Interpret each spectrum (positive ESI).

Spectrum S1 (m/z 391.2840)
81.0705 : 72 C6H9+, 95.0861 : 98 C7H11+, 105.0704 : 74 C8H9+, 107.0861 : 120 C8H11+, 109.1018 : 77 C8H13+, 119.0858 : 86 C9H11+
121.1014 : 94 C9H13+, 133.1015 : 103 C10H13+, 135.1169 : 85 C10H15+, 145.1013 : 132 C11H13+, 147.1170 : 230 C11H15+, 149.0236 : 403 C8H5O3+
149.1327 : 102 C11H17+, 159.1170 : 156 C12H15+, 161.1327 : 219 C12H17+, 173.1328 : 75 C13H17+, 199.1485 : 135 C15H19+, 201.1642 : 145 C15H21+
213.1638 : 141 C16H21+, 215.1795 : 256 C16H23+, 245.1537 : 76 C16H21O2+, 259.1699 : 77 C17H23O2+, 309.2576 : 490 C23H33+, 319.2426 : 163 C24H31+
327.2685 : 613 C23H35O+, 337.2526 : 376 C24H33O+, 355.2634 : 999 C24H35O2+, 373.2740 : 537 C24H37O3+
Assignment: [M+H]+ of C24H38O4; best candidate, uncertain: 12-Ketolithocholic acid, CC(CCC(=O)O)C1CCC2C3CCC4CC(O)CCC4(C)C3CC(=O)C12C. Class: Steroids and steroid derivatives. Retention 8.0 min.
Candidates for C24H38O4 [M+H]+, with the chance of each: 12-Ketolithocholic acid, CC(CCC(=O)O)C1CCC2C3CCC4CC(O)CCC4(C)C3CC(=O)C12C: 0.57 | CC(CCC(=O)O)C1CCC2C3CCC4CCCCC4(C)C3C(=O)C(O)C12C: 0.07 | 3beta-Hydroxy-11-oxo-5beta-cholan-24-oic Acid, CC(CCC(=O)O)C1CCC2C3CCC4CC(O)CCC4(C)C3C(=O)CC12C: 0.04 | 3a,7k-chenodeoxy-cholic-acid, CC(CCC(=O)O)C1CCC2C3C(=O)CC4CC(O)CCC4(C)C3CCC12C: 0.04 | 7beta-Hydroxy-12-oxo-5beta-cholan-24-oic Acid, CC(CCC(=O)O)C1CCC2C3C(O)CC4CCCCC4(C)C3CC(=O)C12C: 0.04 | something else: 0.24

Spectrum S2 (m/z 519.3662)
396.2279 : 30, 413.2365 : 16, 414.2400 : 124, 431.2467 : 25, 432.2504 : 179, 437.2619 : 21
449.2578 : 20, 450.2606 : 126, 468.2725 : 143, 478.2592 : 19, 496.2679 : 70, 501.3555 : 805 C29H50NaO5+
519.3665 : 999 C29H52NaO6+ (precursor)
Assignment: Tentative composition C29H52NaO6+. Retention 8.0 min.
Candidates for C29H52O6 [M+Na]+, with the chance of each: CCC(CCC(C)C1C(O)C(O)C2C1(C)CCC1C3(C)CCC(O)CC3C(O)CC12O)C(C)CO: 0.36 | something else: 0.64

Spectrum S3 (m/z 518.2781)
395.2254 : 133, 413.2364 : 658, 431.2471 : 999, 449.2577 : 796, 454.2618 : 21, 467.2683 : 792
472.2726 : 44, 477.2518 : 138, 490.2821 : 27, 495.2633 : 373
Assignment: Ranked ion formulas (unconfirmed): C25H44NO8S+ (score 0.62, explains 78%); C27H41N3O5P+ (score 0.09, explains 81%). If right, neutral C25H43NO8S, [M+H]+. Assuming C25H44NO8S+: assigned ions: 477.2518 C23H41O8S+, 472.2726 C24H42NO6S+, 449.2577 C22H41O7S+, 431.2471 C22H39O6S+, 413.2364 C22H37O5S+, 395.2254 C22H35O4S+. Retention 8.0 min.

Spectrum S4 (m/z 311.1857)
111.0446 : 51 C6H7O2+, 153.0546 : 94 C8H9O3+, 156.0769 : 22, 181.0491 : 58 C9H9O4+, 181.1222 : 22, 191.1070 : 43 C12H15O2+
209.1174 : 999 C12H17O3+, 237.1122 : 848 C13H17O4+, 255.1231 : 176 C13H19O5+, 293.1738 : 65, 311.1851 : 74 C17H27O5+ (precursor)
Assignment: Ion C17H27O5+, likely [M+H]+ of C17H26O5; structure open. Retention 8.1 min.

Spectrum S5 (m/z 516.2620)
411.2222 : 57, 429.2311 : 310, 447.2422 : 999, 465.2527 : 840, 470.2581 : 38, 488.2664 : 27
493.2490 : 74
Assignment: Ranked ion formulas (unconfirmed): C32H35N3NaO2+ (score 0.11, explains 83%). Retention 8.4 min.

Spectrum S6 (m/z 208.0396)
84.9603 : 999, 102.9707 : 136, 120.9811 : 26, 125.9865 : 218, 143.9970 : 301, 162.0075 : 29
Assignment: Reads as calcium adduct ion (CaC7H10N3O2+). Retention 8.5 min.

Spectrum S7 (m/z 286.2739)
79.0551 : 23, 81.0706 : 63 C6H9+, 83.0862 : 42 C6H11+, 93.0704 : 36, 95.0861 : 60 C7H11+, 97.1017 : 32
109.1017 : 26, 121.1014 : 21, 238.2531 : 163 C16H32N+, 250.2531 : 116 C17H32N+, 268.2636 : 999 C17H34NO+
Assignment: Ion C17H36NO2+, likely [M+H]+ of C17H35NO2; structure open. Class: Organooxygen compounds. Retention 8.6 min.

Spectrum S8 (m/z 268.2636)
79.0548 : 29 C6H7+, 81.0707 : 65 C6H9+, 82.0659 : 13 C5H8N+, 83.0861 : 40 C6H11+, 86.0605 : 20 C4H8NO+, 90.9773 : 161
93.0704 : 42 C7H9+, 95.0860 : 45 C7H11+, 96.0811 : 14 C6H10N+, 97.0652 : 21 C6H9O+, 97.1018 : 35 C7H13+, 101.0660 : 11
107.0858 : 30 C8H11+, 109.1015 : 37 C8H13+, 121.1015 : 30 C9H13+, 131.0726 : 11, 135.1174 : 20 C10H15+, 158.9642 : 43
238.2530 : 132 C16H32N+, 250.2530 : 138 C17H32N+, 268.2636 : 999 C17H34NO+ (precursor)
Assignment: Composition C17H34NO+; not identified further. Retention 8.6 min.

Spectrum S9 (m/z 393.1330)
107.0498 : 154 C7H7O+, 147.0443 : 81 C9H7O2+, 149.0236 : 27, 167.0342 : 102 C8H7O4+, 179.0340 : 999 C9H7O4+, 197.0446 : 507 C9H9O5+
205.0492 : 68 C11H9O4+, 287.0914 : 740 C16H15O5+, 299.0915 : 994 C17H15O5+
Assignment: [M+H]+ of C23H20O6; a weak lead is methylphelligrin A, COc1cc2c(c(O)c1Cc1ccccc1O)C(=O)CC(c1ccc(O)cc1)O2 or something close to it. Class: Diarylheptanoids. Retention 8.7 min.
Candidates for C23H20O6 [M+H]+, with the chance of each: COc1cc(O)c(Cc2ccccc2O)c(O)c1C(=O)C=Cc1ccc(O)cc1: 0.17 | methylphelligrin A, COc1cc2c(c(O)c1Cc1ccccc1O)C(=O)CC(c1ccc(O)cc1)O2: 0.14 | Methylphelligrin B, COc1cc(O)c2c(c1Cc1ccccc1O)OC(c1ccc(O)cc1)CC2=O: 0.11 | COc1cc(O)c(Cc2ccccc2O)c2c1C(=O)CC(c1ccc(O)cc1)O2 (in silico): 0.10 | something else: 0.48

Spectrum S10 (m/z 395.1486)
75.0271 : 25, 85.0289 : 46 C4H5O2+, 86.0322 : 24, 96.0452 : 28, 107.0496 : 999 C7H7O+, 135.0807 : 21
141.0549 : 38, 149.0603 : 49 C9H9O2+, 153.0548 : 490 C8H9O3+, 165.0910 : 49 C10H13O2+, 166.0950 : 28, 177.0549 : 147 C10H9O3+
179.0349 : 23, 183.0655 : 274 C9H11O4+, 195.0654 : 972 C10H11O4+, 207.0658 : 103 C11H11O4+, 247.0961 : 41 C14H15O4+, 283.0966 : 90 C17H15O4+
289.1073 : 388 C16H17O5+, 301.1070 : 830 C17H17O5+, 395.1468 : 22 C23H23O6+ (precursor)
Assignment: [M+H]+ of C23H22O6; best candidate, uncertain: COc1cc(O)c(Cc2ccccc2O)c(O)c1C(=O)CCc1ccc(O)cc1. Class: Diarylheptanoids. Retention 8.8 min.
Candidates for C23H22O6 [M+H]+, with the chance of each: COc1cc(O)c(Cc2ccccc2O)c(O)c1C(=O)CCc1ccc(O)cc1: 0.59 | something else: 0.41

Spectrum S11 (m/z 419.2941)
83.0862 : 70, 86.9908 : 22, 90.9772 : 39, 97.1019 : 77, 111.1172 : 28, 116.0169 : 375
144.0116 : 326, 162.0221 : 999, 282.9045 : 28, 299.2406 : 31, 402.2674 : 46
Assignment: Ranked ion formulas (unconfirmed): C21H43N2O4S+ (score 0.84, explains 84%). If right, neutral C21H42N2O4S, [M+H]+. Assuming C21H43N2O4S+: assigned ions: 402.2674 C21H40NO4S+, 162.0221 C5H8NO3S+, 144.0116 C5H6NO2S+, 116.0169 C4H6NOS+, 97.1019 C7H13+, 83.0862 C6H11+. Retention 8.8 min.

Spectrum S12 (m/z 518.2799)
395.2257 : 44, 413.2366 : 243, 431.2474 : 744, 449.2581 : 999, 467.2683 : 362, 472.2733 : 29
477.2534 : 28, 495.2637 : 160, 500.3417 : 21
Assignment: Ranked ion formulas (unconfirmed): C34H36N3O2+ (score 0.64, explains 79%). If right, neutral C34H35N3O2, [M+H]+. Assuming C34H36N3O2+: fragment formulas: 449.2581 C31H33N2O+, 431.2474 C31H31N2+. Retention 8.9 min.

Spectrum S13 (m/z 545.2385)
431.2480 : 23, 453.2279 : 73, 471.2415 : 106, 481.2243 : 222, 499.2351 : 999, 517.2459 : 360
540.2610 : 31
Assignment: Neutral losses: CO to 517.2459, CH2O2 to 499.2351, CH2O2 + H2O to 481.2243. Retention 8.9 min.

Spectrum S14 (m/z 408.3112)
107.0860 : 31, 121.1014 : 26, 133.1013 : 26, 135.1170 : 22, 145.1012 : 25, 147.1170 : 26
159.1170 : 39, 161.1326 : 22, 199.1484 : 26, 211.1484 : 29, 213.1639 : 74 C16H21+, 223.1482 : 21
227.1792 : 39, 229.1590 : 23, 241.1588 : 24, 241.1950 : 23, 267.2108 : 25, 279.2103 : 20
285.2212 : 39, 313.2164 : 20, 319.2421 : 105 C24H31+, 337.2527 : 458 C24H33O+, 355.2633 : 999 C24H35O2+, 373.2738 : 356 C24H37O3+
408.3109 : 78 C24H42NO4+ (precursor)
Assignment: Likely 7alpha-hydroxy-3-oxo-5beta-cholan-24-oate, CC(CCC(=O)O)C1CCC2C3C(O)CC4CC(=O)CCC4(C)C3CCC12C or a close isomer (C24H38O4, [M+NH4]+). Class: Steroids and steroid derivatives. Retention 9.0 min.
Candidates for C24H38O4 [M+NH4]+, with the chance of each: 12alpha-hydroxy-3-oxo-5beta-cholan-24-oate, CC(CCC(=O)O)C1CCC2C3CCC4CC(=O)CCC4(C)C3CC(O)C12C: 0.28 | 7alpha-hydroxy-3-oxo-5beta-cholan-24-oate, CC(CCC(=O)O)C1CCC2C3C(O)CC4CC(=O)CCC4(C)C3CCC12C: 0.21 | CC(CCC(=O)O)C1CCC2C3CC(=O)C4CC(O)CCC4(C)C3CCC12C: 0.03 | something else: 0.48

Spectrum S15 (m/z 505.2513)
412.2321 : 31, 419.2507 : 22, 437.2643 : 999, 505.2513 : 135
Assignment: Ranked ion formulas (unconfirmed): C24H38N2NaO8+ (score 0.08, explains 100%). Retention 9.0 min.

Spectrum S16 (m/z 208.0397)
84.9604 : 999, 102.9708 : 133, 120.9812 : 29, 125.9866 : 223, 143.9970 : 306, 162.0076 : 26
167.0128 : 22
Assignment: Reads as calcium adduct ion (CaC7H10N3O2+). Retention 9.1 min.

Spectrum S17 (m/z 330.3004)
81.0708 : 89 C6H9+, 83.0864 : 68 C6H11+, 86.0609 : 69 C4H8NO+, 89.0914 : 47, 90.9772 : 618, 95.0865 : 47 C7H11+
108.9712 : 49, 130.0870 : 67 C6H12NO2+, 176.8579 : 55, 220.9355 : 338, 256.2644 : 60 C16H34NO+, 264.2703 : 74 C18H34N+
265.2528 : 64 C18H33O+, 266.2845 : 75 C18H36N+, 270.2783 : 75, 282.2794 : 370 C18H36NO+, 294.2802 : 185 C19H36NO+, 295.2243 : 55
300.2909 : 123 C18H38NO2+, 312.2903 : 318 C19H38NO2+, 330.3017 : 999 C19H40NO3+ (precursor)
Assignment: Composition C19H40NO3+; not identified further. Retention 9.2 min.

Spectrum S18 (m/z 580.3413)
76.0223 : 561 C2H6NS+, 79.0549 : 52 C6H7+, 81.0706 : 546 C6H9+, 83.0863 : 31, 84.0450 : 42 C4H6NO+, 93.0705 : 97 C7H9+
95.0861 : 209 C7H11+, 107.0860 : 113 C8H11+, 109.1017 : 151 C8H13+, 116.0168 : 154 C4H6NOS+, 121.1015 : 180 C9H13+, 123.1171 : 79 C9H15+
130.0503 : 120 C5H8NO3+, 135.1171 : 73 C10H15+, 137.1323 : 54 C10H17+, 142.0325 : 38, 144.0116 : 135 C5H6NO2S+, 149.1328 : 122 C11H17+
161.1326 : 30, 162.0221 : 730 C5H8NO3S+, 163.1484 : 31, 170.0273 : 38, 179.0488 : 999, 215.0493 : 40
233.0594 : 227, 245.0594 : 35, 291.0645 : 30, 308.0910 : 235 C10H18N3O6S+
Assignment: Tentative composition C30H50N3O6S+. Class: Carboxylic acids and derivatives. Retention 9.3 min.

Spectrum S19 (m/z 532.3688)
79.0553 : 17 C6H7+, 81.0706 : 238 C6H9+, 93.0707 : 25 C7H9+, 95.0863 : 62 C7H11+, 100.0876 : 16 C4H10N3+, 107.0857 : 20 C8H11+
109.1017 : 41 C8H13+, 121.1015 : 20 C9H13+, 135.1171 : 21 C10H15+, 137.1330 : 44 C10H17+, 149.1330 : 21 C11H17+, 155.0816 : 55 C7H11N2O2+
156.0479 : 18 C7H10NOS+, 200.0853 : 33 C8H14N3OS+, 201.0694 : 380 C8H13N2O2S+, 213.1227 : 23, 218.0963 : 19, 226.1310 : 33 C9H16N5O2+
242.8206 : 11, 243.0915 : 39, 258.1024 : 27, 260.1168 : 68, 303.2451 : 12, 335.1328 : 12
472.4240 : 12, 515.3408 : 18 C29H47N4O2S+, 532.3686 : 999 C29H50N5O2S+ (precursor)
Assignment: Ion C29H50N5O2S+, likely [M+H]+ of C29H49N5O2S; structure open. Retention 9.3 min.
Candidates for C29H49N5O2S [M+H]+, with the chance of each: CC(C)=CCCC(C)=CCCC(C)=CCCC(C)=CCSCC1NC(=O)C(CCCN=C(N)N)NC1=O (in silico): 0.10 | something else: 0.90

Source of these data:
Organism or sample type: Mus musculus
Mass spectrometer: Q Exactive
Run details: extract: methanol-water (4:1); method: C18 reverse phase, positive ESI, Q Exactive; time: day 82; treatment: iron-deficient diet; health: healthy; material: feces
Dataset: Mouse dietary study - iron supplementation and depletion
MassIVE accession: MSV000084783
